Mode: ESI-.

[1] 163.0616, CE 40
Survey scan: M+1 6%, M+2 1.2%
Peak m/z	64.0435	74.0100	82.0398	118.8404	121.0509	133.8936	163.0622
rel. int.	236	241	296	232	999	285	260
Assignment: The ion is C7H7N4O-. A better scan would help confirm this. Observed at 26 s.

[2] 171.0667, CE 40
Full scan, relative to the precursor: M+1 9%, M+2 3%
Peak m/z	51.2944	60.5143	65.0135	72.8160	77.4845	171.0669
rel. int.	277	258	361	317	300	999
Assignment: The ion is C9H7N4-. A better scan would help confirm this. Observed at 30 s.

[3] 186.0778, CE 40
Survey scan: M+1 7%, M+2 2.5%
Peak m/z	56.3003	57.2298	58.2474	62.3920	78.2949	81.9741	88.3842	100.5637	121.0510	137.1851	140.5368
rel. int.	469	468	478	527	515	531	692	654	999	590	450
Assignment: The ion is C9H8N5-. A better scan would help confirm this. Some main peaks are unassigned, so the spectrum may be mixed. Observed at 30 s.

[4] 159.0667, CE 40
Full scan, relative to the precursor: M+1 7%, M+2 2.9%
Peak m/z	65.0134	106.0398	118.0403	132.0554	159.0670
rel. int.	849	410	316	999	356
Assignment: Tentative composition C7H11O4-. Some main peaks are unassigned, so the spectrum may be mixed. Observed at 32 s.

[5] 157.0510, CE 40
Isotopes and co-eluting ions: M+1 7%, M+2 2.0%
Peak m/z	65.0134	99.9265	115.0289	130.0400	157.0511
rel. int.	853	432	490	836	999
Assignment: Tentative composition C8H5N4-. A better scan would help confirm this. Observed at 34 s.

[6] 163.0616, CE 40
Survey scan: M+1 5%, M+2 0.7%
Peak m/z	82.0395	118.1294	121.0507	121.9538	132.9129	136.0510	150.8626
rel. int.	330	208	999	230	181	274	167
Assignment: The ion is C7H7N4O-. A better scan would help confirm this. Observed at 102 s.

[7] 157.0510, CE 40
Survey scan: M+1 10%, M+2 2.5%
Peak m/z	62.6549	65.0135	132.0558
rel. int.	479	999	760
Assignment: Tentative composition C8H5N4-. A better scan would help confirm this. Some main peaks are unassigned, so the spectrum may be mixed. Observed at 111 s.

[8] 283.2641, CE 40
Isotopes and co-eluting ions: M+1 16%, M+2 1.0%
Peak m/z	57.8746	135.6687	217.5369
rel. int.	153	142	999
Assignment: Tentative composition C18H35O2-. A better scan would help confirm this. Some main peaks are unassigned, so the spectrum may be mixed. Observed at 151 s.

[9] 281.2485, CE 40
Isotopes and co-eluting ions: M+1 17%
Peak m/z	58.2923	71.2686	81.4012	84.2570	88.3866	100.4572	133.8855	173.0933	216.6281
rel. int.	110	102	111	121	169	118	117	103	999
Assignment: Tentative composition C18H33O2-. A better scan would help confirm this. Some main peaks are unassigned, so the spectrum may be mixed. Observed at 154 s.

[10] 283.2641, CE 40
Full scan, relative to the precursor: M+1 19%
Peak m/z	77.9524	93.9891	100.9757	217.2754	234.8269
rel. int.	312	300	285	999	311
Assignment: Tentative composition C18H35O2-. A better scan would help confirm this. Some main peaks are unassigned, so the spectrum may be mixed. Observed at 157 s.

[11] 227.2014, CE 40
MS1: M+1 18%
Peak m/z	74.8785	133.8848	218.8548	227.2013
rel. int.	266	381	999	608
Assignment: Tentative composition C14H27O2-. Some main peaks are unassigned, so the spectrum may be mixed. Observed at 160 s.

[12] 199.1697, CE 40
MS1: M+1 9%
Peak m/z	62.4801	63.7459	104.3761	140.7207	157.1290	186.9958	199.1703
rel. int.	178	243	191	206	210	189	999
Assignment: The ion is C12H23O2-. A better scan would help confirm this. Some main peaks are unassigned, so the spectrum may be mixed. Observed at 171 s.

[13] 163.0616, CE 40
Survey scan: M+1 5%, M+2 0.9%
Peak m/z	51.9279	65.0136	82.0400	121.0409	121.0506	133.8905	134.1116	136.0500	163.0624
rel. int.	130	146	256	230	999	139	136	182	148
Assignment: The ion is C7H7N4O-. A better scan would help confirm this. Observed at 179 s.

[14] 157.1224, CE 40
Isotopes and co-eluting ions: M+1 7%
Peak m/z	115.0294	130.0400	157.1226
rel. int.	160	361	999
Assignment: The ion is C9H17O2-. A better scan would help confirm this. Observed at 179 s.

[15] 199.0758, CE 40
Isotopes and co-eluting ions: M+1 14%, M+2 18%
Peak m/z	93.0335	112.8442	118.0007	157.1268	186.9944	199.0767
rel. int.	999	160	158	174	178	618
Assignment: Ion C13H11O2-, likely [M-H]- of C13H12O2; structure open. Observed at 192 s.

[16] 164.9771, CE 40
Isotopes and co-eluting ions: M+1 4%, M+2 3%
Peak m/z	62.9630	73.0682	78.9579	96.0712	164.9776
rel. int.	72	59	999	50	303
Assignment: Reads as inorganic or metal-containing ion. (p = 0.65). Observed at 202 s.

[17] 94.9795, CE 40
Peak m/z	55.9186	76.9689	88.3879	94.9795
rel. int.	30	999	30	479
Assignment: Reads as inorganic or metal-containing ion. A better scan would help confirm this. (p = 0.78). Observed at 239 s.

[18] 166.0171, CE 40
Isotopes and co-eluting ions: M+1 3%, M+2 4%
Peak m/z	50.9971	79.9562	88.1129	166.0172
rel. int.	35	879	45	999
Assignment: The ion is C4H8NO4S-. A better scan would help confirm this. Observed at 326 s.

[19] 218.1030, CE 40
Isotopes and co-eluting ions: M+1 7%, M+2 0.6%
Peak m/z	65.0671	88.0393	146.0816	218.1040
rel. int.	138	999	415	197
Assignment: Ion C9H16NO5-, likely [M-H]- of C9H17NO5; structure open. Observed at 353 s.

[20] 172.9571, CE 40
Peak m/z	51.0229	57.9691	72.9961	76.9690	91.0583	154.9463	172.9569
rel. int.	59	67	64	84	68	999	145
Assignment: Reads as inorganic or metal-containing ion. (p = 0.80). Observed at 379 s.

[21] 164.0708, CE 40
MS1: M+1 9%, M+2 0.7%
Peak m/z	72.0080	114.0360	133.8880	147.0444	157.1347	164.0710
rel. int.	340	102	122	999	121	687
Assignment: The ion is C9H10NO2-. A better scan would help confirm this. Observed at 399 s.

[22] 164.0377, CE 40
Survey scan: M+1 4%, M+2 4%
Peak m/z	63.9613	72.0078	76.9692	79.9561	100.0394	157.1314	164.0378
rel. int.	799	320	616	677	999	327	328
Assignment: The ion is C5H10NO3S-. A better scan would help confirm this. Observed at 587 s.

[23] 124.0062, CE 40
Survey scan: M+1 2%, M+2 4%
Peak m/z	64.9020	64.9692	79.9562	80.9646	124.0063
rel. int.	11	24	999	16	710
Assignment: Reads as inorganic or metal-containing ion. (p = 0.80). Observed at 675 s.

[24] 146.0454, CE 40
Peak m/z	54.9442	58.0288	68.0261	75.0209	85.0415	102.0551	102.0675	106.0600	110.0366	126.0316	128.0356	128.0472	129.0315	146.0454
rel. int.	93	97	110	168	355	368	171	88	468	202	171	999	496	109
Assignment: The ion is C5H8NO4-. A better scan would help confirm this. Some main peaks are unassigned, so the spectrum may be mixed. The spectrum may be mixed. Observed at 675 s.

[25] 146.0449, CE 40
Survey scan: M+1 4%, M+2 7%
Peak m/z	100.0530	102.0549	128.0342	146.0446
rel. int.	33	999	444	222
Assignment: Tentative composition C5H8NO4-. A better scan would help confirm this. Observed at 684 s.

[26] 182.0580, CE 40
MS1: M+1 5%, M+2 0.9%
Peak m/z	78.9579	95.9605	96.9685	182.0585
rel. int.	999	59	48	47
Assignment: Reads as inorganic or metal-containing ion. (p = 0.80). Observed at 684 s.

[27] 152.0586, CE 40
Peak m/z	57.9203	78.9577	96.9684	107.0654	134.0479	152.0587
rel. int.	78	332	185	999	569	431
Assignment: Losses from the precursor: H2O to 134.0479. Observed at 684 s.

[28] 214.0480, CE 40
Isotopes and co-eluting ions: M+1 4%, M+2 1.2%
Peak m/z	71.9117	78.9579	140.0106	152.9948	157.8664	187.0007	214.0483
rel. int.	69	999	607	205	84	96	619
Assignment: Tentative composition C5H13NO6P-. A better scan would help confirm this. Observed at 704 s.

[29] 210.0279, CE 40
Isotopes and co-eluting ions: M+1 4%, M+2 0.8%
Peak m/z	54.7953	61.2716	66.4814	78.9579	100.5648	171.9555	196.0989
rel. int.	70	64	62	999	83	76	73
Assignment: Ion C4H9N3O5P-, likely [M-H]- of C4H10N3O5P; structure open. Observed at 719 s.

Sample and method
Mass spectrometer: Thermo Q Exactive Orbitrap
Preparation in this study: DMEM plus 10% FBS, with or without 0.2 mM hydrogen peroxide for 30 min, frozen, extracted with methanol plus amino acid internal standards, dried, reconstituted. ZIC-pHILIC column, Q Exactive Orbitrap.
Study design: Cell culture medium (DMEM with 10% fetal bovine serum) was treated with or without hydrogen peroxide to find catabolic products of tryptophan. The metabolomes of treated and untreated medium were compared by untargeted LC-MS.
Treatment: untreated
Material: DMEM with 10% fetal bovine serum
Run type: medium control
Run details: chromatography: HILIC; SeQuant ZIC-pHILIC 5um polymer, 150x2.1mm
Title: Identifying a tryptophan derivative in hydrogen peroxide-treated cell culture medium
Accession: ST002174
